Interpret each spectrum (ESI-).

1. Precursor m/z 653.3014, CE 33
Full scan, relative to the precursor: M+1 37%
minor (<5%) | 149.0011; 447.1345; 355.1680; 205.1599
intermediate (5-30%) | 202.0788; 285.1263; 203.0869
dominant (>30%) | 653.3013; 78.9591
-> Ion formula probably C33H51O9P2-. Confidence 0.64. RT 73 s.
Annotated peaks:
- 653.3013 C33H51O9P2- (precursor)
- 447.1345 C19H29O8P2-
- 355.1680 C18H28O5P-
- 285.1263 C14H22O4P-
- 149.0011 C4H6O4P-
- 78.9591 O3P-

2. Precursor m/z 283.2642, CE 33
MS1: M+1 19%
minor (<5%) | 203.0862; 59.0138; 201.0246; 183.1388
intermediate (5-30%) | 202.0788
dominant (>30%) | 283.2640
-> Ion C18H35O2-, likely [M-H]- of C18H36O2; structure open. RT 73 s.

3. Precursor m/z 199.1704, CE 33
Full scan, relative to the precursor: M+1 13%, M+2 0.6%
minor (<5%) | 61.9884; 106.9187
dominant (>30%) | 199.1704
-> Ion formula probably C12H23O2-. RT 74 s.

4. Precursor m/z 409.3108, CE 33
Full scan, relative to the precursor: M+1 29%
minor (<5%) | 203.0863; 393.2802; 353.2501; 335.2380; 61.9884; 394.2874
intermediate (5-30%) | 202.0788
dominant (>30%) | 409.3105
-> Ion C28H41O2-, likely [M-H]- of C28H42O2; structure open. RT 73 s.

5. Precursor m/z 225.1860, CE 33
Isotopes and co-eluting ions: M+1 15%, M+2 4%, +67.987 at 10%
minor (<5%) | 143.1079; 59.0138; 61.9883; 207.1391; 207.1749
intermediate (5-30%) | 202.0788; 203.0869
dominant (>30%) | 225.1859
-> Composition C14H25O2-; not identified further. RT 72 s.

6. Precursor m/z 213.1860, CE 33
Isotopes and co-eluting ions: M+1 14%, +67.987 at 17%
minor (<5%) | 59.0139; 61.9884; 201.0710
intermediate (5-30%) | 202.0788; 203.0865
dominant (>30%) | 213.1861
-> Ion formula probably C13H25O2-. RT 73 s.

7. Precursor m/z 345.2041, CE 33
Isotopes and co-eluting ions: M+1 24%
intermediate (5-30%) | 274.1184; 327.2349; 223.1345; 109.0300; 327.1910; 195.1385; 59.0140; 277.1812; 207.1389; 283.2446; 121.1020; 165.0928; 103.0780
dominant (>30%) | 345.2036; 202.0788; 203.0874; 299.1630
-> Ion formula probably C19H30NaO4-. This ion alone may not settle the call. RT 76 s.

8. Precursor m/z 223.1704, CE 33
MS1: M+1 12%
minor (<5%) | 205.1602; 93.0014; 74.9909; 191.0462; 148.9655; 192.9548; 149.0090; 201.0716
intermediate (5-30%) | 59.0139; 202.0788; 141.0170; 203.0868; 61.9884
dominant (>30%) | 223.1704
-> Composition C14H23O2-; not identified further. RT 74 s.

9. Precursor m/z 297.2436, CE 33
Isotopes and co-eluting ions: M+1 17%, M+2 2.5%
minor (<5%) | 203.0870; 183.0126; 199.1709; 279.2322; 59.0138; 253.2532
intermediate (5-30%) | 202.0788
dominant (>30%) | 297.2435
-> Ion C18H33O3-, likely [M-H]- of C18H34O3; structure open. RT 73 s.

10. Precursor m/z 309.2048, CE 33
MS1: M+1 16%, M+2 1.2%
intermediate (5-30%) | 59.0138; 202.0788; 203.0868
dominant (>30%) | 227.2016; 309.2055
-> A weak lead: FA 15:0, C15H30O2, [M-H+HCOONa]-. This ion alone may not settle the call. Confidence 0.53. RT 72 s.
Annotated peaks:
- 309.2055 C16H30NaO4- (precursor)
- 227.2016 C14H27O2- (loss of C2H3NaO2)
- 59.0138 C2H3O2-

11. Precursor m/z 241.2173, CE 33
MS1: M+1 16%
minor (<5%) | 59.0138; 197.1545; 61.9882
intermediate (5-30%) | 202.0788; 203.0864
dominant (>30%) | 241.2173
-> Composition C15H29O2-; not identified further. RT 70 s.

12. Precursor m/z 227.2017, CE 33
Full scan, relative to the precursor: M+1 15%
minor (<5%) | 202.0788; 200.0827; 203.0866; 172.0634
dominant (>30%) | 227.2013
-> Ion C14H27O2-, likely [M-H]- of C14H28O2; structure open. RT 71 s.

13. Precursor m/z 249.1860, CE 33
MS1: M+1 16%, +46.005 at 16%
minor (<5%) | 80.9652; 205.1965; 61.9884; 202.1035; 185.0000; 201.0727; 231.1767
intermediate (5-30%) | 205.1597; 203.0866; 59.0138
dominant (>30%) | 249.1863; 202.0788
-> Composition C16H25O2-; not identified further. RT 73 s.

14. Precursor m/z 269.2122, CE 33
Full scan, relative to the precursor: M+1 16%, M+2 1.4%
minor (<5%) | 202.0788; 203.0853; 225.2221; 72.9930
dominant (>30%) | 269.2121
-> Composition C16H29O3-; not identified further. A better scan would help confirm this. RT 75 s.

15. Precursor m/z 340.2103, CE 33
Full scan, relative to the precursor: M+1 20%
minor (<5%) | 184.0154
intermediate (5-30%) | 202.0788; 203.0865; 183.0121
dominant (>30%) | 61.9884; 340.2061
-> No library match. Formula: undetermined. RT 71 s.

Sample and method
Mass spectrometer: Thermo Orbitrap Exploris 120
Preparation in this study: 25 mg colon homogenized in cold 80% methanol, dried, reconstituted; HILIC (BEH Amide) LC on Orbitrap Exploris 120, negative ESI, m/z 70-1050; pooled QC injected every 10 runs.
Run type: pooled QC
Sample: material: Colon; chromatography: HILIC; ACQUITY UPLC BEH Amide (150 x 2.1 mm, 1.7 μm)
Title: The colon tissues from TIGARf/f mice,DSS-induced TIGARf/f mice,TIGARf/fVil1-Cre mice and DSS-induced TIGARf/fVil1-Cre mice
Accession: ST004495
